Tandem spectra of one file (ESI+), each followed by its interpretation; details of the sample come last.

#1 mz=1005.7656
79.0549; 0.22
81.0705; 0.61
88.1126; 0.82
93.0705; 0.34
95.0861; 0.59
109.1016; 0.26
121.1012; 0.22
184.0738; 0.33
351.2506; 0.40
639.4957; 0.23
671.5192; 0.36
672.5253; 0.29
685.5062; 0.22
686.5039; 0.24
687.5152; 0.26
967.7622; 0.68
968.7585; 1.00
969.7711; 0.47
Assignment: Low-mass fragments fit 109.1016 C8H13+, 95.0861 C7H11+, 93.0705 C7H9+, 88.1126 C5H14N+, 81.0705 C6H9+. Formula: undetermined. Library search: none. Retention 10.8 min.

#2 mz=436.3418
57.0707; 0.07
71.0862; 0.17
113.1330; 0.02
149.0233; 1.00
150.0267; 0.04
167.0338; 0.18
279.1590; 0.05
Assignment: Fragment formulas: 167.0338 C8H7O4+, 149.0233 C8H5O3+, 71.0862 C5H11+, 57.0707 C4H9+. Ion C26H46NO4+, likely [M+NH4]+ of C26H42O4; structure open. Likely class: Benzene and substituted derivatives. (p = 0.93). Retention 10.8 min.
Ranked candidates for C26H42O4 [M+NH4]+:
Dinonyl phthalate, CCCCCCCCCOC(=O)c1ccccc1C(=O)OCCCCCCCCC (11%)
Octyl decyl phthalate, CCCCCCCCCCOC(=O)c1ccccc1C(=O)OCCCCCCCC (5%)
1-O-heptyl 2-O-undecyl benzene-1,2-dicarboxylate, CCCCCCCCCCCOC(=O)c1ccccc1C(=O)OCCCCCCC (4%)
bis(2-ethylheptyl) benzene-1,2-dicarboxylate, CCCCCC(CC)COC(=O)c1ccccc1C(=O)OCC(CC)CCCCC (3%)
none of these (77%)

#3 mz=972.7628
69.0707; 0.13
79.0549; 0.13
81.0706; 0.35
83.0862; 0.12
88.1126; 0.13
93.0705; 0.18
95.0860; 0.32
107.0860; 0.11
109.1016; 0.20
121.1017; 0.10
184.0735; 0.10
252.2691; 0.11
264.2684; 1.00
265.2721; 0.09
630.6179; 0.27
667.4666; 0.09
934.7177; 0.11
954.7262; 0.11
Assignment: Low-mass fragments fit 109.1016 C8H13+, 95.0860 C7H11+, 93.0705 C7H9+, 81.0706 C6H9+, 69.0707 C5H9+. Formula: undetermined. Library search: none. Retention 10.9 min.

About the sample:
Organism or sample type: Homo sapiens
Material: plasma
Extract: chloroform/methanol (2:1)
Dataset: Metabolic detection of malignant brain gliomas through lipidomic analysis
Keywords: Malignant brain gliomas, Lipidomics
Accession: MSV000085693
